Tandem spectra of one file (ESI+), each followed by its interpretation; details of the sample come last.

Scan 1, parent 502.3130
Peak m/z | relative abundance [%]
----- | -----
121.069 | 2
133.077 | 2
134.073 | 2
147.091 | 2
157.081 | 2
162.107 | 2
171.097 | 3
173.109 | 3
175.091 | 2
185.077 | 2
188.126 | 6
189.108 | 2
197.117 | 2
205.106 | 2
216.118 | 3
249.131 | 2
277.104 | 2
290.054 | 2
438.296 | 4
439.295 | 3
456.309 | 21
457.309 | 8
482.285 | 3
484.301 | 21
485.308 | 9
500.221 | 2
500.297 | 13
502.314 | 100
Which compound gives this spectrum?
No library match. No formula scored well. Neutral losses: H2O to 484.301, CH2O2 + H2O to 438.296. Eluted at 2.9 min.

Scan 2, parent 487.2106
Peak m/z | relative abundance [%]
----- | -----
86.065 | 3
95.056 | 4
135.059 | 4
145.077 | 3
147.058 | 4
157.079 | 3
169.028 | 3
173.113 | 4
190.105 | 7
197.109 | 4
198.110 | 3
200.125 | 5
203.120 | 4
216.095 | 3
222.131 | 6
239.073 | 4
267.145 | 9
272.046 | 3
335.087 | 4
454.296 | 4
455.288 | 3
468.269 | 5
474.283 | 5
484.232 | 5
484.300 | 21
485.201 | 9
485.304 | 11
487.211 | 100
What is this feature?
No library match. No formula scored well. Eluted at 2.9 min.

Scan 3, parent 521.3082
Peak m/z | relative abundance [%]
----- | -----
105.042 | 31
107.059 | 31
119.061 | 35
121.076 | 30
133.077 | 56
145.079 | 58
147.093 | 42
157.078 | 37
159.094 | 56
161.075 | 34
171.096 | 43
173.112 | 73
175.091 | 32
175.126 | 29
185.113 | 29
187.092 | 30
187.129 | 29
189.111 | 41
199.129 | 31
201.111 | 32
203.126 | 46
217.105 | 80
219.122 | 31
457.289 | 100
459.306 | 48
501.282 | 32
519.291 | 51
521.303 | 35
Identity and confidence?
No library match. No formula scored well. Small ions: 121.076 C7H9N2+. Eluted at 3.4 min.

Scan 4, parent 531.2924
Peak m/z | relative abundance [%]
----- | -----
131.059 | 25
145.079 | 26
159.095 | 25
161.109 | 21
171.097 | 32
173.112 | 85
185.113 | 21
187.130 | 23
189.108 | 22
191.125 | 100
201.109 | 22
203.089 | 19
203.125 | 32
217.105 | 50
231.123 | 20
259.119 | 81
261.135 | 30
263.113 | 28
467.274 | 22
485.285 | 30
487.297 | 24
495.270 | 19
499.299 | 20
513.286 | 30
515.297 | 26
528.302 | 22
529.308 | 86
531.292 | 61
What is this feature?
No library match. No formula scored well. Neutral losses: 2 H2O to 495.270, CH2O2 to 485.285, CH2O2 + H2O to 467.274. Eluted at 3.8 min.

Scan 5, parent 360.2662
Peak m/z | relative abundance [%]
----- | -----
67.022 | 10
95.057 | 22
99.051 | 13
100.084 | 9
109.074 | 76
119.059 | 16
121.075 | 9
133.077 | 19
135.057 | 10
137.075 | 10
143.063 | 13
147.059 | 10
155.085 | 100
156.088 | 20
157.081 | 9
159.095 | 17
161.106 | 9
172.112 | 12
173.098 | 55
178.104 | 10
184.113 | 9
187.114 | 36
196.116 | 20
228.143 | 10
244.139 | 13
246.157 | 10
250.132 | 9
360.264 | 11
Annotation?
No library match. No formula scored well. Small ions: 172.112 C12H14N+, 155.085 C12H11+. Eluted at 3.8 min.

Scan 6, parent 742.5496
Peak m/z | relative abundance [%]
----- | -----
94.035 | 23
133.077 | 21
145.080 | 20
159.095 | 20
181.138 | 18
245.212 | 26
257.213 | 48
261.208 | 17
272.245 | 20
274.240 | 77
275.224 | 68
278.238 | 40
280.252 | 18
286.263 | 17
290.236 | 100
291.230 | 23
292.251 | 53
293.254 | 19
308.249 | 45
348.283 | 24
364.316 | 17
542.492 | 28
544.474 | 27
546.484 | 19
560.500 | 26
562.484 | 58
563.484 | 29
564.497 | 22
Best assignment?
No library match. No formula scored well. Neutral losses: C6H12O6 to 562.484. Small ions: 133.077 C8H9N2+. Eluted at 6.6 min.

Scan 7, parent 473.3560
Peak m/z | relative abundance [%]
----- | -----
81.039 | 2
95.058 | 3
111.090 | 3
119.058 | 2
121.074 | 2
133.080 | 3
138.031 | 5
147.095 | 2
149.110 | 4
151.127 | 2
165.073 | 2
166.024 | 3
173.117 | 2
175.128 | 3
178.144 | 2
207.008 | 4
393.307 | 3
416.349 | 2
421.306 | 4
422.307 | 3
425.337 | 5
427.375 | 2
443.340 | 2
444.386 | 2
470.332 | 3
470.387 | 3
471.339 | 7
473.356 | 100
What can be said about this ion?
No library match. No formula scored well. Small ions: 173.117 C9H17O3+, 166.024 C6H4N3O3+. Eluted at 6.6 min.

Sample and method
Species: Trachymyrmex septentrionalis and its fungal garden
Mass spectrometer: impact HD
Chamber: bottom
Extract: dichloromethane:methanol 2:1
Latitude and longitude as deposited: 35.86 N, 78.76 W
Material: fungus garden
Project: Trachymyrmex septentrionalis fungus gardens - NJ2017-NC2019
